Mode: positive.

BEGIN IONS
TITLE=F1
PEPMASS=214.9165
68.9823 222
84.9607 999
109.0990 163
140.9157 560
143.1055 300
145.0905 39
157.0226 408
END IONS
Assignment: Likely inorganic or metal-containing ion. This scan alone may not settle the call. Confidence 0.69. RT = 321 s

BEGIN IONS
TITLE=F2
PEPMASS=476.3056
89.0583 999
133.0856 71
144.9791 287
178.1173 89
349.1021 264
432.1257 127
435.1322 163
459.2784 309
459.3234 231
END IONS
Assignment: Losses from the precursor: NH3 to 459.2784. Ion formula probably C20H46NO11+. RT = 321 s

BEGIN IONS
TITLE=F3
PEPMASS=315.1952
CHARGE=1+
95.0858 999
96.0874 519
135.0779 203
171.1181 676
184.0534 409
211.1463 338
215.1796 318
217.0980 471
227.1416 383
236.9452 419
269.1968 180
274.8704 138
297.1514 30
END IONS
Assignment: Ion formula probably C20H27O3+. RT = 322 s

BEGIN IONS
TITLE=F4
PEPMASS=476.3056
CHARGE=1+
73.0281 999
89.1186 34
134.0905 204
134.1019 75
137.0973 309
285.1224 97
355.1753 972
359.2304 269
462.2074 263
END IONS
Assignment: Ion formula probably C20H46NO11+. This scan alone may not settle the call. RT = 323 s

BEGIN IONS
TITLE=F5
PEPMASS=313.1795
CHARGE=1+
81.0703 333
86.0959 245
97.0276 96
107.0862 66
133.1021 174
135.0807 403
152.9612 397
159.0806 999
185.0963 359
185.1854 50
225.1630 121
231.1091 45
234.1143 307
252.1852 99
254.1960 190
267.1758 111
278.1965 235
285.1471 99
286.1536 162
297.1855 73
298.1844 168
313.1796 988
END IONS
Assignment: Small ions: 135.0807 C9H11O+, 107.0862 C8H11+, 86.0959 C5H12N+, 81.0703 C6H9+. Commonly read as 86.0959 (leucine or isoleucine immonium), though other structures fit. No formula scored well. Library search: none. RT = 323 s

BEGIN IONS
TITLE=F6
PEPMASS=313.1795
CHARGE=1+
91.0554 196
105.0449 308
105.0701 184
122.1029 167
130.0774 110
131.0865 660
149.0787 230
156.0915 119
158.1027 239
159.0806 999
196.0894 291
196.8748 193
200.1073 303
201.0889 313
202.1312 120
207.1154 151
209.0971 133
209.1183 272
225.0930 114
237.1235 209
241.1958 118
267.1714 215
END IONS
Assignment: Ion formula probably C20H25O3+. RT = 323 s

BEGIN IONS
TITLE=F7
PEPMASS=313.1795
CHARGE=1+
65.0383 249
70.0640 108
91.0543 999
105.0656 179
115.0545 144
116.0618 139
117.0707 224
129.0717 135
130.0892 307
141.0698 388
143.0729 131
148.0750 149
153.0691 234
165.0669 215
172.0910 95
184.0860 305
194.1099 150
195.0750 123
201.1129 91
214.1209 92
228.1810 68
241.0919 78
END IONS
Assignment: Small ions: 141.0698 C11H9+, 117.0707 C9H9+, 115.0545 C9H7+, 105.0656 C3H9N2O2+, 91.0543 C7H7+, 70.0640 C4H8N+, 65.0383 C5H5+. Commonly read as 91.0543 (benzyl or tropylium), though other structures fit. No formula scored well. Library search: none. RT = 323 s

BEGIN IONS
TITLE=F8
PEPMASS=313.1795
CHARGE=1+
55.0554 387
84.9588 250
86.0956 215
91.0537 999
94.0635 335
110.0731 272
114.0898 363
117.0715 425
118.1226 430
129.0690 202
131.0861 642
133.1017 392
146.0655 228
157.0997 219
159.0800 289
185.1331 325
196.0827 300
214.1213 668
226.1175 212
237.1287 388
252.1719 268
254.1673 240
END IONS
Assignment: Small ions: 133.1017 C10H13+, 131.0861 C10H11+, 129.0690 C10H9+, 118.1226 C6H16NO+, 91.0537 C7H7+, 86.0956 C5H12N+. Commonly read as 91.0537 (benzyl or tropylium), 86.0956 (leucine or isoleucine immonium), though other structures fit. No formula scored well. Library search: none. RT = 324 s

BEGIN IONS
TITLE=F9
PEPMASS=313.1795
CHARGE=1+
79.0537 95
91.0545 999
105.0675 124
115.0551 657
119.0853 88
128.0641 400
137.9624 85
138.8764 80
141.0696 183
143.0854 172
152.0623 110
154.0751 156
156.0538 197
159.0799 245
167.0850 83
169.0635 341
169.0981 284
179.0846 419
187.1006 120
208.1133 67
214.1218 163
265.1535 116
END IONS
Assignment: Ion C20H25O3+, likely [M+H]+ of C20H24O3; structure open. Confidence 0.71. RT = 324 s.
Candidates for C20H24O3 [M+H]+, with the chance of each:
  24% trenbolone acetate, CC(=O)OC1CCC2C3CCC4=CC(=O)CCC4=C3C=CC12C
  76% none of these

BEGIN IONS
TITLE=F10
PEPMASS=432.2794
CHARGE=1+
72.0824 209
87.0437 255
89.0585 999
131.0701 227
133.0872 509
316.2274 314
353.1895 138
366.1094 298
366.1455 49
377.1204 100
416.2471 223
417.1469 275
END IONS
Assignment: Ion formula probably C18H42NO10+. This scan alone may not settle the call. RT = 325 s

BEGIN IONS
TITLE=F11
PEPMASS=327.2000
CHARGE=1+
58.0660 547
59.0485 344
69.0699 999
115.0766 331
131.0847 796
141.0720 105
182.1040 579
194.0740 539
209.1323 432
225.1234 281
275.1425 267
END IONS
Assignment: Small ions: 69.0699 C5H9+, 59.0485 C3H7O+, 58.0660 C3H8N+. No formula scored well. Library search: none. RT = 325 s

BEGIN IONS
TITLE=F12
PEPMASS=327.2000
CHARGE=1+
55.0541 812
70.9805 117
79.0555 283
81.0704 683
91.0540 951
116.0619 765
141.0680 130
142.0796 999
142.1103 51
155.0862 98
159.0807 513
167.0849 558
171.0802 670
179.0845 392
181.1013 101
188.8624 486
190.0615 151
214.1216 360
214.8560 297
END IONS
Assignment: Ion formula probably C14H31O8+. The call may need more than this one scan. Confidence 0.68. RT = 325 s

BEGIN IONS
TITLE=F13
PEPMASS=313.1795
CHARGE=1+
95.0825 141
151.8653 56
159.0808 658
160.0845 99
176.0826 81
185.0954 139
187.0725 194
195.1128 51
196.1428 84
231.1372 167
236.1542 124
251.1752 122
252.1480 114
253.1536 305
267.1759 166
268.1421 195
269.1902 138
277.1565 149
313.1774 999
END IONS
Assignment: Losses from the precursor: CO2 to 269.1902. Composition C20H25O3+; not identified further. RT = 326 s

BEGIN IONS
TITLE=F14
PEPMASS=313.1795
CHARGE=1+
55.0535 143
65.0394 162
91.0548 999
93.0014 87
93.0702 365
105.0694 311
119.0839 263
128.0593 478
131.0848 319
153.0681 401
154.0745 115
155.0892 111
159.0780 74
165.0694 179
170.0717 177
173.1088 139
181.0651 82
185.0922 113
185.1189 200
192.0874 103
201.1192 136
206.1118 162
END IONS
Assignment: Ion C20H25O3+, likely [M+H]+ of C20H24O3; structure open. Confidence 0.77. RT = 326 s.
Candidates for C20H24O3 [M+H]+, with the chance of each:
  24% trenbolone acetate, CC(=O)OC1CCC2C3CCC4=CC(=O)CCC4=C3C=CC12C
  76% none of these

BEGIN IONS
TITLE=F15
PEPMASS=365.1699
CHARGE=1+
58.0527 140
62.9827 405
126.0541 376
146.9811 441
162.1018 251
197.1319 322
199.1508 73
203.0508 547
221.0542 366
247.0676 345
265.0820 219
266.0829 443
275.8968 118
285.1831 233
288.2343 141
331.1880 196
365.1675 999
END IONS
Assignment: Ion formula probably C14H31NaO7P+. This scan alone may not settle the call. RT = 326 s

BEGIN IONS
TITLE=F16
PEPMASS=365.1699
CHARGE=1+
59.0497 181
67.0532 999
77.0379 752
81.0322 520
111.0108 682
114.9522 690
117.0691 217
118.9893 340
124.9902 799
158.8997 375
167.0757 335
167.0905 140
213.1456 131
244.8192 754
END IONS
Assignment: Ion formula probably C14H31NaO7P+. This scan alone may not settle the call. Some main peaks are unassigned, so the spectrum may be mixed. RT = 326 s

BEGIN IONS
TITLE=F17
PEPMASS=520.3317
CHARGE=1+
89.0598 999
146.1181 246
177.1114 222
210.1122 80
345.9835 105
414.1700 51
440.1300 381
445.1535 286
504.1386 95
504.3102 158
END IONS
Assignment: Ion formula probably C22H50NO12+. Confidence 0.75. RT = 327 s

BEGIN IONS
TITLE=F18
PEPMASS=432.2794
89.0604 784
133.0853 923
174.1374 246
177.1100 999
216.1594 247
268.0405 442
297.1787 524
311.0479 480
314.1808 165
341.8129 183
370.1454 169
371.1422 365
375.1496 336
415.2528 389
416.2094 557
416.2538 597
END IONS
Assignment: Losses from the precursor: NH3 to 415.2528. Ion formula probably C18H42NO10+. The call may need more than this one scan. Some main peaks are unassigned, so the spectrum may be mixed. RT = 327 s

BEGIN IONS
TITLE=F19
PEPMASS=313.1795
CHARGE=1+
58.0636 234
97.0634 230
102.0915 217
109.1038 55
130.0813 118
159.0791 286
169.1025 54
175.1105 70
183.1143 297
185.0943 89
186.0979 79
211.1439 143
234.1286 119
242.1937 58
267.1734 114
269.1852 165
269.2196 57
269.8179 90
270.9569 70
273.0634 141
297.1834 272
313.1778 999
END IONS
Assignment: Losses from the precursor: CH2O2 to 267.1734. Composition C20H25O3+; not identified further. This scan alone may not settle the call. RT = 328 s

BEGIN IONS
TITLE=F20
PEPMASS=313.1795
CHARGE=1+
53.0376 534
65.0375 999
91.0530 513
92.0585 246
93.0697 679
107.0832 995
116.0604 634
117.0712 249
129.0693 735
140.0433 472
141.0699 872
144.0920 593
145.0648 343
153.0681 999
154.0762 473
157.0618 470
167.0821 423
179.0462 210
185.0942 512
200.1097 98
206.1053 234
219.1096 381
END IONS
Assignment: Ion formula probably C20H25O3+. RT = 328 s

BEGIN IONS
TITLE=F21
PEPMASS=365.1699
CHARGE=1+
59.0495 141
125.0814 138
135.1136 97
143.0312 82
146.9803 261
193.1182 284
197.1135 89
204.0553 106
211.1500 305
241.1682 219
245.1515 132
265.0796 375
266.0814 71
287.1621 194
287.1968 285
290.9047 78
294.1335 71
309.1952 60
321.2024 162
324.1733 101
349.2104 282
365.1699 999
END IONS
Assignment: Ion formula probably C14H31NaO7P+. This scan alone may not settle the call. RT = 328 s

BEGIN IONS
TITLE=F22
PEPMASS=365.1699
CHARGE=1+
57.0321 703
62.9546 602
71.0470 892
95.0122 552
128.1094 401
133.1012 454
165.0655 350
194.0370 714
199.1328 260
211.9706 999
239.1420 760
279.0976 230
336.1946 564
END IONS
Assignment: Ion formula probably C14H31NaO7P+. This scan alone may not settle the call. RT = 328 s

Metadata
Organism or sample type: Tolypocladium inflatum
MS platform: 6545 Q-TOF LC/MS
Preparation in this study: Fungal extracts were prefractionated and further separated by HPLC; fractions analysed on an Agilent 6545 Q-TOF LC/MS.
Title: Dataset Creation from GNPS Molcular Networking
Repository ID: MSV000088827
